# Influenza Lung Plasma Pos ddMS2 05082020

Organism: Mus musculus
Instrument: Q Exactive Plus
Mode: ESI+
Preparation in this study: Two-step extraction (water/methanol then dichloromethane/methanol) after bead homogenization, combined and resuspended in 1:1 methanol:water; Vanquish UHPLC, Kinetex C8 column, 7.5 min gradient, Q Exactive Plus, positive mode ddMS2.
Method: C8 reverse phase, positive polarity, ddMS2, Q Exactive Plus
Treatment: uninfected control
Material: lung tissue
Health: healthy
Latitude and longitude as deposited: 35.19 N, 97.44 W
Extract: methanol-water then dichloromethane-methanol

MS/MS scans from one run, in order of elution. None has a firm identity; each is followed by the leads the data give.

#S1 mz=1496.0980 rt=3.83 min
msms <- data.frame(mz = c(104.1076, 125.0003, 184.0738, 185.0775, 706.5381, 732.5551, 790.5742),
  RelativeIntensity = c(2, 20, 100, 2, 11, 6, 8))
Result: Probably PC 32:1;O, C40H78NO9P, as [2M+H]+. Another ion of the same compound would help confirm this. (p = 0.72).
Peaks:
  125.0003: C2H6O4P+
  184.0738: C5H15NO4P+

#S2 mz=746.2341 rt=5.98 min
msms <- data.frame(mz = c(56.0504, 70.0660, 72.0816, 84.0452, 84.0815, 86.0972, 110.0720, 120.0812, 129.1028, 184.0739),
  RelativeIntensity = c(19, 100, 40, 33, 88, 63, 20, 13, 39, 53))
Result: Low-mass fragments fit 120.0812 C8H10N+, 86.0972 C5H12N+, 84.0815 C5H10N+, 84.0452 C4H6NO+, 72.0816 C4H10N+, 70.0660 C4H8N+, 56.0504 C3H6N+.

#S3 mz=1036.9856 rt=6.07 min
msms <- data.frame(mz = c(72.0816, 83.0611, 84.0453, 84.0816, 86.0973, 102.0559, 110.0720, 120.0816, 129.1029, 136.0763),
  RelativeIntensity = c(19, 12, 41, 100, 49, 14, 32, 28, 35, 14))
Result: Low-mass fragments fit 120.0816 C8H10N+, 102.0559 C4H8NO2+, 86.0973 C5H12N+, 84.0816 C5H10N+, 84.0453 C4H6NO+, 83.0611 C4H7N2+, 72.0816 C4H10N+.

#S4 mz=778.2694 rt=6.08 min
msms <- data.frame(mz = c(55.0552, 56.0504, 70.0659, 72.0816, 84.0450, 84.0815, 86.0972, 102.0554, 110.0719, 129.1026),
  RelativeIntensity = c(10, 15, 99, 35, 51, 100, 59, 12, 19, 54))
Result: Low-mass fragments fit 110.0719 C5H8N3+, 102.0554 C4H8NO2+, 86.0972 C5H12N+, 84.0815 C5H10N+, 84.0450 C4H6NO+, 72.0816 C4H10N+, 70.0659 C4H8N+, 56.0504 C3H6N+, 55.0552 C4H7+.
